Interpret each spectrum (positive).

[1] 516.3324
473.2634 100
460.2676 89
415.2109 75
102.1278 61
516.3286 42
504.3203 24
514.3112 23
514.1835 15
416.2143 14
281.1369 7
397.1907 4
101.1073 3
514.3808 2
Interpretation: Losses from the precursor: C4H8 to 460.2676. By mass alone: 102.1278 C6H16N+. Formula: undetermined. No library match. RT = 0.6 min

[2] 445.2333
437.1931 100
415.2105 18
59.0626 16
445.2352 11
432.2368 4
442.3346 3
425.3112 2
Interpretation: Ion formula C24H33N2O6+; adduct and structure open. Another ion of the same compound would help confirm this. Some main peaks are unassigned, so the spectrum may be mixed. RT = 0.5 min

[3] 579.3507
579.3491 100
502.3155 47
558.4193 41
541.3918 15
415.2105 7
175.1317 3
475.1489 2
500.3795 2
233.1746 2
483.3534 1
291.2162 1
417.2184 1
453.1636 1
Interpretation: Ion formula probably C27H56KO10+. Another ion of the same compound would help confirm this. RT = 0.6 min

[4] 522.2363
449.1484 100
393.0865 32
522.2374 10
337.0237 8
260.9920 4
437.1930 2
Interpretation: Tentative formulas, best first: C23H40NO10S+, score 0.27. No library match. RT = 0.9 min

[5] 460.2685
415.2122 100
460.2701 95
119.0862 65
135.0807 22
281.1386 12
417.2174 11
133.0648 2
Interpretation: Ion formula probably C26H38NO6+. RT = 0.8 min.
Assigned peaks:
- m/z 460.2701 C26H38NO6+ precursor
- m/z 415.2122 C24H31O6+ (C2H7N lost)
- m/z 281.1386 C15H21O5+ (C11H17NO lost)
- m/z 135.0807 C9H11O+
- m/z 119.0862 C9H11+

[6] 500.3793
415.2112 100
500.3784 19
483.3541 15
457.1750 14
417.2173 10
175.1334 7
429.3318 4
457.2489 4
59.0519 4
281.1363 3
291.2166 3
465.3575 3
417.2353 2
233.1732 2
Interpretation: Ion formula probably C24H54NO9+. A better scan would help confirm this. Some main peaks are unassigned, so the spectrum may be mixed. RT = 0.6 min

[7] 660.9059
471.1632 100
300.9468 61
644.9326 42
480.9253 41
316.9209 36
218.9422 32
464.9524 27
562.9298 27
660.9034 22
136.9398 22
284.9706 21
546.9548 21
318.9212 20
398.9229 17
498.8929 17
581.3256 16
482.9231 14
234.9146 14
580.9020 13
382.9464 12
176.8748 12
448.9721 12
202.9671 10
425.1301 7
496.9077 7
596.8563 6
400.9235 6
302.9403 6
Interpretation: Reads as inorganic or metal-containing ion. A better scan would help confirm this. RT = 0.5 min

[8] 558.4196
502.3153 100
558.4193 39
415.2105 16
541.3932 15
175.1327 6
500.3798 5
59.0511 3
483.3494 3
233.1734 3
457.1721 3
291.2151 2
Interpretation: Ion formula probably C27H60NO10+. Some main peaks are unassigned, so the spectrum may be mixed. RT = 0.6 min

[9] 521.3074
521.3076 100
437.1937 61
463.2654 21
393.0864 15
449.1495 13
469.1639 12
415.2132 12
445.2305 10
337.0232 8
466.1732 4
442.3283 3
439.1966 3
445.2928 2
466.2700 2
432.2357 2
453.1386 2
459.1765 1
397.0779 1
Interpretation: Ion formula probably C24H50KO9+. A better scan would help confirm this. Some main peaks are unassigned, so the spectrum may be mixed. RT = 0.5 min

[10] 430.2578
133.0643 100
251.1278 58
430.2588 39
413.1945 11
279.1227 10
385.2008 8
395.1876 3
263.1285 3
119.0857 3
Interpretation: Tentative formulas, best first: C25H36NO5+, score 0.64. If C25H36NO5+: fragment formulas: 385.2008 C23H29O5+, 279.1227 C15H19O5+, 251.1278 C14H19O4+, 133.0643 C9H9O+. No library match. RT = 0.9 min

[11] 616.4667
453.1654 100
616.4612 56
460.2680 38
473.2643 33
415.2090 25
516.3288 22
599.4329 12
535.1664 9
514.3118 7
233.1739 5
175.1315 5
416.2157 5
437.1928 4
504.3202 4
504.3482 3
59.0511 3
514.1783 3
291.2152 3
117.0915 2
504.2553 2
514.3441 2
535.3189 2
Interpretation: Ion formula probably C30H66NO11+. A better scan would help confirm this. Some main peaks are unassigned, so the spectrum may be mixed. RT = 0.6 min

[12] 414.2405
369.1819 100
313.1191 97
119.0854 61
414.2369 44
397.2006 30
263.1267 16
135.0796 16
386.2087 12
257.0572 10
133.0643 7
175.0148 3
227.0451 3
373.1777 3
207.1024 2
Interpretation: Losses from the precursor: C2H4 to 386.2087, C2H7N to 369.1819. By mass alone: 119.0854 C9H11+. Tentative formulas, best first: C21H37NO5P+, score 0.14. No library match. RT = 0.8 min

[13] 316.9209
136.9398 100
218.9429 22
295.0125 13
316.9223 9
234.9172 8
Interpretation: Probably not a sample metabolite as such: salt cluster ion, C4H9O8PNaK2+. RT = 0.5 min

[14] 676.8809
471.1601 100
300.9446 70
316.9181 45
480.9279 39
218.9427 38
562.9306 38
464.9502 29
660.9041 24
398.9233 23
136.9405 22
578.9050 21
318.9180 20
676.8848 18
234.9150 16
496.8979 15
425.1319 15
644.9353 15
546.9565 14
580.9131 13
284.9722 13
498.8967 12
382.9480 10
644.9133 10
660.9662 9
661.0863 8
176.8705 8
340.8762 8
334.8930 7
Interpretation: Reads as inorganic or metal-containing ion. RT = 0.5 min

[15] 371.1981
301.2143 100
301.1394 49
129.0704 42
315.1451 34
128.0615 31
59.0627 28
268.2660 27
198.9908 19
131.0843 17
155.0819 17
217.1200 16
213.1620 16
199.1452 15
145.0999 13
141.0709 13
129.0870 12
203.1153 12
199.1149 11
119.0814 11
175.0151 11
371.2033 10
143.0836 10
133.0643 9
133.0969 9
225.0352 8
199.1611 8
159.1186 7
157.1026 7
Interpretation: By mass alone: 141.0709 C11H9+, 129.0704 C10H9+. Formula: undetermined. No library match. RT = 1.0 min

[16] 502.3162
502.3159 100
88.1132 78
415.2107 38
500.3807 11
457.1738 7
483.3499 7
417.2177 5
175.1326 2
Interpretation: By mass alone: 88.1132 C5H14N+. Tentative formulas, best first: C29H44NO6+, score 0.50. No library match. RT = 0.6 min

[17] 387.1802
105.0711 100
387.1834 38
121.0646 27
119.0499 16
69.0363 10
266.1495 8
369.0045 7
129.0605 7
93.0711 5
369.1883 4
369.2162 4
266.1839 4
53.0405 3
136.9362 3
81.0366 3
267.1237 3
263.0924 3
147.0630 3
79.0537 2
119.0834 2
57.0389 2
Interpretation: Ion formula C22H27O6+; adduct and structure open. A better scan would help confirm this. RT = 0.5 min

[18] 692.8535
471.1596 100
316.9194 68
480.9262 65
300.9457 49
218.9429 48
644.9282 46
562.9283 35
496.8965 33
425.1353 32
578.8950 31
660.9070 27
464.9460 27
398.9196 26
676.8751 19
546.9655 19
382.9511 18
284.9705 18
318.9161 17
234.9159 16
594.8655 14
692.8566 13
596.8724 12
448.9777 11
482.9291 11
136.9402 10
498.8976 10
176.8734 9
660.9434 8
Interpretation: Reads as inorganic or metal-containing ion. RT = 0.5 min

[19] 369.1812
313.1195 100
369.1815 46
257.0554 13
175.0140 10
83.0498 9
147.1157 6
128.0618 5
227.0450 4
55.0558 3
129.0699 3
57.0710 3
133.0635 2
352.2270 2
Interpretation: Ion formula probably C21H25N2O4+. RT = 0.8 min.
Assigned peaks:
- m/z 369.1815 C21H25N2O4+ precursor
- m/z 313.1195 C17H17N2O4+ (C4H8 lost)
- m/z 257.0554 C13H9N2O4+ (C8H16 lost)
- m/z 227.0450 C12H7N2O3+ (C9H18O lost)
- m/z 147.1157 C11H15+
- m/z 83.0498 C5H7O+

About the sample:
Source: Homo sapiens
Study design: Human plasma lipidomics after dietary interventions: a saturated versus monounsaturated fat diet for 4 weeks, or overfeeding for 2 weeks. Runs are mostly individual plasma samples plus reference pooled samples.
Material: plasma
Project: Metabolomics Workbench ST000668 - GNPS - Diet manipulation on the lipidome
